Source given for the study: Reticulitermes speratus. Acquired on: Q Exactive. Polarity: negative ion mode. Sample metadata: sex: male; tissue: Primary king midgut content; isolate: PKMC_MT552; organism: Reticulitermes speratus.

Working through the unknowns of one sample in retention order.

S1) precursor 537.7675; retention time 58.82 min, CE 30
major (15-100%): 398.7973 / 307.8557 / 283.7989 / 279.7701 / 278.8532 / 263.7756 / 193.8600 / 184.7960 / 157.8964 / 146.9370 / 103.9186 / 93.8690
Likely inorganic or metal-containing ion.

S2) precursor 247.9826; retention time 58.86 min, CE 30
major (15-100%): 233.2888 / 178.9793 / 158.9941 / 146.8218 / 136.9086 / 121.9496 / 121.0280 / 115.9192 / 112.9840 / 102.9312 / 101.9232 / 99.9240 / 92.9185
Likely inorganic or metal-containing ion.

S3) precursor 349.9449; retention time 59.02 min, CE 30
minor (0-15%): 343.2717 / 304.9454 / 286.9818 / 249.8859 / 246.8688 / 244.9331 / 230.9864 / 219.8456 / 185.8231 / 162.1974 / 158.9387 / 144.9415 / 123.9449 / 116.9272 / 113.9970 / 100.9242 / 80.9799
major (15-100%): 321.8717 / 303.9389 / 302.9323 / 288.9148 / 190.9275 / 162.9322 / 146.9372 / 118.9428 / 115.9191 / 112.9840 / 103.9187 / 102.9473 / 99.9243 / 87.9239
Likely inorganic or metal-containing ion.

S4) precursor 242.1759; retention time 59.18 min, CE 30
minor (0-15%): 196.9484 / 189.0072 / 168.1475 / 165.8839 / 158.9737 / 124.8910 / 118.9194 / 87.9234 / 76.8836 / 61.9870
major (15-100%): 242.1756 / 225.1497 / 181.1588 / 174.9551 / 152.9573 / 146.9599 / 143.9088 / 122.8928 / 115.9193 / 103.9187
Ion formula probably C13H24NO3-. Some main peaks are unassigned, so the spectrum may be mixed.

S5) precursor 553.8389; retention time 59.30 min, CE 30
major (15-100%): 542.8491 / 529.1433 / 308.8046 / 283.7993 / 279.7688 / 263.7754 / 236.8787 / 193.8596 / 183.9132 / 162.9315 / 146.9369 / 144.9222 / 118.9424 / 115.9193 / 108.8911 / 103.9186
Likely inorganic or metal-containing ion.

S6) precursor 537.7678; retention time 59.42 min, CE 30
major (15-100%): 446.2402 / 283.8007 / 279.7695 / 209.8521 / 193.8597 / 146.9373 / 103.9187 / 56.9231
Likely inorganic or metal-containing ion.

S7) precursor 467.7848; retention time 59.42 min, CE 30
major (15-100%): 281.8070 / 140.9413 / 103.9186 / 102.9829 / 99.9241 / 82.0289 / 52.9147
Likely inorganic or metal-containing ion.

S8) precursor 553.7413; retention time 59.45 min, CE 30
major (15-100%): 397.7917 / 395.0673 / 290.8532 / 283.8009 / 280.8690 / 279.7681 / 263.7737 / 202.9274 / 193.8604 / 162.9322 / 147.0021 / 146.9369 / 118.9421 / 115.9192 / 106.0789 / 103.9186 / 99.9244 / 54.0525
Likely inorganic or metal-containing ion. The spectrum may be mixed.

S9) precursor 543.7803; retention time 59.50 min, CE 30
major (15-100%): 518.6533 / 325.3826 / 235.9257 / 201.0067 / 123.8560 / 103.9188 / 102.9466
Likely inorganic or metal-containing ion.
